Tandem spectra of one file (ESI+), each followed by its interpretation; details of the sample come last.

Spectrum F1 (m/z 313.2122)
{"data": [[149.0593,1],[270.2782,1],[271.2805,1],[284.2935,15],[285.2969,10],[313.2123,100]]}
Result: Composition C19H30NaO2+; not identified further. This ion alone may not settle the call. Observed at 17.3 min.

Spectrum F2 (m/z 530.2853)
{"data": [[91.0536,12,"C7H7+"],[93.0691,10,"C7H9+"],[95.0849,13,"C7H11+"],[103.0384,86,"C4H7O3+"],[107.0849,11,"C8H11+"],[119.0850,21,"C9H11+"],[121.1005,11,"C9H13+"],[131.0848,10,"C10H11+"],[133.1007,20,"C10H13+"],[157.0489,23,"C7H9O4+"],[203.1788,26,"C15H23+"],[269.2254,13,"C20H29+"],[330.2781,14,"C22H36NO+"],[389.2991,100]]}
Result: Ion C26H45NO8P+, likely [M+H]+ of C26H44NO8P; structure open. Observed at 17.3 min.
Structure candidates for C26H44NO8P [M+H]+, most likely first: CCCCCC=CCC=CCC=CCC=CCCCC(=O)OCC(COP(=O)(O)OCCN)OC=O (in silico): 7%; CCCCCC=CCC=CCC=CCC=CCCCC(=O)OC(COC=O)COP(=O)(O)OCCN (in silico): 6%; something else: 87%

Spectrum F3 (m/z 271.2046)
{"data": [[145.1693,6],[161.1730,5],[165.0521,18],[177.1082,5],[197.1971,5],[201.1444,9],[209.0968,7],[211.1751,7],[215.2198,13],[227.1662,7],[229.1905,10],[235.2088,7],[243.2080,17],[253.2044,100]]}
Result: Tentative composition C19H27O+. This scan alone may not settle the call. Much of the strong signal is not assigned to this ion. Observed at 17.4 min.

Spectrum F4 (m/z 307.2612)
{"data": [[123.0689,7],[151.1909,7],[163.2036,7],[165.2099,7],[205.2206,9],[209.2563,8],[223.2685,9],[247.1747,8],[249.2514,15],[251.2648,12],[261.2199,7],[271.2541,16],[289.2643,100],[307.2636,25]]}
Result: Composition C20H35O2+; not identified further. This scan alone may not settle the call. Much of the strong signal is not assigned to this ion. Observed at 17.4 min.

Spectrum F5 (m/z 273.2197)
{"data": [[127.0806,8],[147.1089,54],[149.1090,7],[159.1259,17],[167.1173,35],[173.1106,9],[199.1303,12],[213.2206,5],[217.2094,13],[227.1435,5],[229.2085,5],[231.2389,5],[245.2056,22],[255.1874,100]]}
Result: Composition C19H29O+; not identified further. This scan alone may not settle the call. Much of the strong signal is not assigned to this ion. Observed at 17.5 min.

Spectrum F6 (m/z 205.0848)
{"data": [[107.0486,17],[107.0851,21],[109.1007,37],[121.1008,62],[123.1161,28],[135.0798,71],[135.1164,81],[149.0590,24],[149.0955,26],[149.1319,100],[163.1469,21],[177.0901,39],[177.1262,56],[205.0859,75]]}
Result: Composition C12H13O3+; not identified further. Observed at 17.5 min.

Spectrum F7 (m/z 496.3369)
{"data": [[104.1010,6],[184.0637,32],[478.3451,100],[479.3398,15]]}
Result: Tentative composition C24H51NO7P+. Possibly formed in the source. Much of the strong signal is not assigned to this ion. Observed at 17.5 min.

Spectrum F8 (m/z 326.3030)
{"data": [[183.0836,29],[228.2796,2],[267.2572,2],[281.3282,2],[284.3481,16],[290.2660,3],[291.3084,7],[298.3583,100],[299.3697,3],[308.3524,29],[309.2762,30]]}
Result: Composition C20H40NO2+; not identified further. Much of the strong signal is not assigned to this ion. Observed at 17.5 min.

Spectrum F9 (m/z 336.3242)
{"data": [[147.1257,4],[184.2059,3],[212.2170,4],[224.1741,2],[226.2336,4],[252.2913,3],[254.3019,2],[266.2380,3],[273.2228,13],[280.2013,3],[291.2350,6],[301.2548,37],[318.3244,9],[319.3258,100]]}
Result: Composition C22H42NO+; not identified further. This scan alone may not settle the call. Observed at 17.6 min.

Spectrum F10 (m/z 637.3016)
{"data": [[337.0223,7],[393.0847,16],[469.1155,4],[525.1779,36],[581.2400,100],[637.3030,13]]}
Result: Losses from the precursor: C4H8 to 581.2400. Candidate ion formulas, none certain: C29H49O15+ 0.69. Top candidate: [M+H]+ of C29H48O15. Under C29H49O15+: main product ions: 581.2400 C25H41O15+, 525.1779 C21H33O15+, 393.0847 C11H21O15+, 337.0223 C7H13O15+. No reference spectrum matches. Observed at 17.6 min.

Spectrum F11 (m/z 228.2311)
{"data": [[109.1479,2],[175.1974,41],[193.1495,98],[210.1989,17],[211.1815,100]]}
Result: Tentative composition C14H30NO+. This scan alone may not settle the call. Much of the strong signal is not assigned to this ion. Observed at 17.7 min.

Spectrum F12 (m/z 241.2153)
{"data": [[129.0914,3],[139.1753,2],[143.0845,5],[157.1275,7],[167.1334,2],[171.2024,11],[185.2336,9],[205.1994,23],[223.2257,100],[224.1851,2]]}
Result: Composition C15H29O2+; not identified further. This scan alone may not settle the call. Much of the strong signal is not assigned to this ion. Observed at 17.7 min.

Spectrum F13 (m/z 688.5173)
{"data": [[97.1005,5,"C7H13+"],[111.1163,3],[117.0904,11,"C6H13O2+"],[131.0697,4,"C6H11O3+"],[133.0853,100,"C6H13O3+"],[135.1014,2],[169.1942,2],[175.0952,3],[177.1113,28,"C8H17O4+"],[184.0717,3],[221.1376,4],[255.2316,7,"C16H31O2+"],[256.2338,6],[257.2491,3]]}
Result: [M+NH4]+ of C34H70O12; a weak lead is CCCCCCCCCCCCOCCOCCOCCOCCOCCOCCOCCOCCOCCOCCOCCO or something close to it. Observed at 17.7 min.
Structure candidates for C34H70O12 [M+NH4]+, most likely first: CCCCCCCCCCCCOCCOCCOCCOCCOCCOCCOCCOCCOCCOCCOCCO: 69%; something else: 31%

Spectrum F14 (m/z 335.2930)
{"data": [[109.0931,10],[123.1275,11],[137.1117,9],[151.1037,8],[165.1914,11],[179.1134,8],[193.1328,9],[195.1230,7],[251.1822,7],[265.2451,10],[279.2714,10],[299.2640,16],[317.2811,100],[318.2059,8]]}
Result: Candidate ion formulas, none certain: C22H39O2+ 0.53. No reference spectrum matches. Observed at 17.8 min.

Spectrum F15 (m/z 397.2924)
{"data": [[109.1006,14,"C8H13+"],[121.0642,100,"C8H9O+"],[133.0853,40],[147.0800,12,"C10H11O+"],[149.0589,13,"C9H9O2+"],[151.1475,9,"C11H19+"],[165.0904,81,"C10H13O2+"],[209.1162,20,"C12H17O3+"],[247.2048,21,"C17H27O+"],[271.1526,48,"C14H23O5+"],[291.2310,17,"C19H31O2+"],[355.2250,31],[379.2251,7],[397.2911,17,"precursor"]]}
Result: [M+H]+ of C23H40O5; a weak lead is nonoxynol 4, CCCCCCCCCc1ccc(OCCOCCOCCOCCO)cc1 or something close to it. Observed at 17.8 min.
Structure candidates for C23H40O5 [M+H]+, most likely first: nonoxynol 4, CCCCCCCCCc1ccc(OCCOCCOCCOCCO)cc1: 8%; CCCCCCC(C)(C)c1ccc(OCCOCCOCCOCCO)cc1: 6%; something else: 86%

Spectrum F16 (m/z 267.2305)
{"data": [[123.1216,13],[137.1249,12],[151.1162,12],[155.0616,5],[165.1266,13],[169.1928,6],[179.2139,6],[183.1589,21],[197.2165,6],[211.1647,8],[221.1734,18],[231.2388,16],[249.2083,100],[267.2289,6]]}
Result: Composition C17H31O2+; not identified further. This scan alone may not settle the call. Much of the strong signal is not assigned to this ion. Observed at 17.8 min.

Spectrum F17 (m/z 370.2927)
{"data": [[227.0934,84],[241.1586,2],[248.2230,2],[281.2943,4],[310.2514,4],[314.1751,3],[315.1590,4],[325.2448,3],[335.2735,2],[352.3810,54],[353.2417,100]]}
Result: Composition C21H40NO4+; not identified further. This scan alone may not settle the call. Much of the strong signal is not assigned to this ion. Observed at 17.9 min.

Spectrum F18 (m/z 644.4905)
{"data": [[97.1004,4],[99.1162,2],[111.1162,3],[117.0903,12,"C6H13O2+"],[131.0698,5,"C6H11O3+"],[133.0853,100,"C6H13O3+"],[169.1941,4,"C12H25+"],[175.0957,2],[177.1113,31,"C8H17O4+"],[221.1371,4,"C10H21O5+"],[255.2311,4],[256.2345,3],[257.2480,4]]}
Result: [M+NH4]+ of C32H66O11; a weak lead is CCCCCCCCCCCCOCCOCCOCCOCCOCCOCCOCCOCCOCCOCCO or something close to it. Observed at 18.0 min.
Structure candidates for C32H66O11 [M+NH4]+, most likely first: CCCCCCCCCCCCOCCOCCOCCOCCOCCOCCOCCOCCOCCOCCO: 70%; something else: 30%

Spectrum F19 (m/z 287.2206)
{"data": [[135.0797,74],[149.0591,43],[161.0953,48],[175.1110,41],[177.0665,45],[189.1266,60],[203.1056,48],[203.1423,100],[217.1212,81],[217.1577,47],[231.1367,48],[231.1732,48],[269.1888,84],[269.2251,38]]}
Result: Tentative composition C16H31O4+. This scan alone may not settle the call. Observed at 18.0 min.

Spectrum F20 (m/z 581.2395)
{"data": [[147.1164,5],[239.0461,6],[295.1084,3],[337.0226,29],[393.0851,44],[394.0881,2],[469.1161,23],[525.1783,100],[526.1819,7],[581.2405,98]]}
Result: Losses from the precursor: C4H8 to 525.1783. Small ions: 147.1164 C11H15+. Formula: undetermined. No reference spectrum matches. Observed at 18.1 min.

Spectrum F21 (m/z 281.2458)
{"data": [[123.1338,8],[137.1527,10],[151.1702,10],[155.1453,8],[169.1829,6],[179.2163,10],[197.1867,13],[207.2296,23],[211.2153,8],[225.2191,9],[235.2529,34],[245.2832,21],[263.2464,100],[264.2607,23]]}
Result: Composition C18H33O2+; not identified further. This scan alone may not settle the call. Much of the strong signal is not assigned to this ion. Observed at 18.2 min.

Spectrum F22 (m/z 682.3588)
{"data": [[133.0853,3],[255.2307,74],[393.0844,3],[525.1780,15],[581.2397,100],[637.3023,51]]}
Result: Losses from the precursor: C2H7N to 637.3023. Candidate ion formulas, none certain: C31H56NO15+ 0.50. Under C31H56NO15+: fragments: 637.3023 C29H49O15+, 581.2397 C25H41O15+, 525.1780 C21H33O15+, 255.2307 C16H31O2+. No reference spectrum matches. Observed at 18.2 min.

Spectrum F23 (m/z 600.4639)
{"data": [[97.1004,5,"C7H13+"],[111.1162,4,"C8H15+"],[113.1318,2],[117.0903,11,"C6H13O2+"],[131.0697,4],[133.0852,100,"C6H13O3+"],[135.1004,2],[169.1943,3],[177.1112,32,"C8H17O4+"],[184.0722,6],[213.2199,2],[221.1371,4],[257.2474,6,"C16H33O2+"],[301.2721,2]]}
Result: Likely Polidocanol, CCCCCCCCCCCCOCCOCCOCCOCCOCCOCCOCCOCCOCCO or a close isomer (C30H62O10, [M+NH4]+). Likely class: Organooxygen compounds. Observed at 18.2 min.
Structure candidates for C30H62O10 [M+NH4]+, most likely first: Polidocanol, CCCCCCCCCCCCOCCOCCOCCOCCOCCOCCOCCOCCOCCO: 90%; something else: 10%

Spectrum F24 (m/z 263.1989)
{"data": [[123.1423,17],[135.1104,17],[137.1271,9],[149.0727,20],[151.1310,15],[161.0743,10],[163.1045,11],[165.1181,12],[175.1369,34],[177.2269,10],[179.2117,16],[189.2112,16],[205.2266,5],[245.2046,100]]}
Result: Composition C17H27O2+; not identified further. This scan alone may not settle the call. Much of the strong signal is not assigned to this ion. Observed at 18.3 min.

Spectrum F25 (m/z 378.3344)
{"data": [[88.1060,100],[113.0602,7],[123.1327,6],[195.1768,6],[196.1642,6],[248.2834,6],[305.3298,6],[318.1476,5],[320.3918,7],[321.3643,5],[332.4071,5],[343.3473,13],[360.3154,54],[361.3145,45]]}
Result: Tentative composition C24H44NO2+. This scan alone may not settle the call. Much of the strong signal is not assigned to this ion. Observed at 18.4 min.

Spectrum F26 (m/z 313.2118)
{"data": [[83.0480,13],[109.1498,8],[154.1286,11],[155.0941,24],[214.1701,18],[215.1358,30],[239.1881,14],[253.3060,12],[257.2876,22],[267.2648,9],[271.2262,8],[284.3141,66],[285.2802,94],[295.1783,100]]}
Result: Composition C19H30NaO2+; not identified further. This ion alone may not settle the call. Observed at 18.5 min.

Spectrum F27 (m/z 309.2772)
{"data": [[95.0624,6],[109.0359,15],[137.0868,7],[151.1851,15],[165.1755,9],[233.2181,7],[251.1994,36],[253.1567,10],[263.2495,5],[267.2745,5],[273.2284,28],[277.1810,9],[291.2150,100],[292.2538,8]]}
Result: Tentative composition C20H37O2+. Much of the strong signal is not assigned to this ion. Observed at 18.6 min.

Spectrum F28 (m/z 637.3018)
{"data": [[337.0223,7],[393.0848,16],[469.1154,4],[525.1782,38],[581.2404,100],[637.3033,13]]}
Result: Losses from the precursor: C4H8 to 581.2404. Candidate ion formulas, none certain: C29H49O15+ 0.74. Top candidate: [M+H]+ of C29H48O15. Under C29H49O15+: main product ions: 581.2404 C25H41O15+, 525.1782 C21H33O15+, 469.1154 C17H25O15+, 393.0848 C11H21O15+, 337.0223 C7H13O15+. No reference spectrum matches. Observed at 18.6 min.

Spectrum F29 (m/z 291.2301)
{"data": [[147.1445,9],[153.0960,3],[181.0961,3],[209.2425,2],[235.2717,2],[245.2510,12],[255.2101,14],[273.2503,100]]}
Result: Composition C19H31O2+; not identified further. This scan alone may not settle the call. Much of the strong signal is not assigned to this ion. Observed at 18.6 min.

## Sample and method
Sample origin: Homo sapiens
Instrument: LTQ Orbitrap Velos
Extract: MPLEx chloroform phase (lipids)
Material: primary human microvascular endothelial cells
Time: 12 h
Method: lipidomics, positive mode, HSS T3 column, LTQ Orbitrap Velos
Treatment: mock infection
Dataset: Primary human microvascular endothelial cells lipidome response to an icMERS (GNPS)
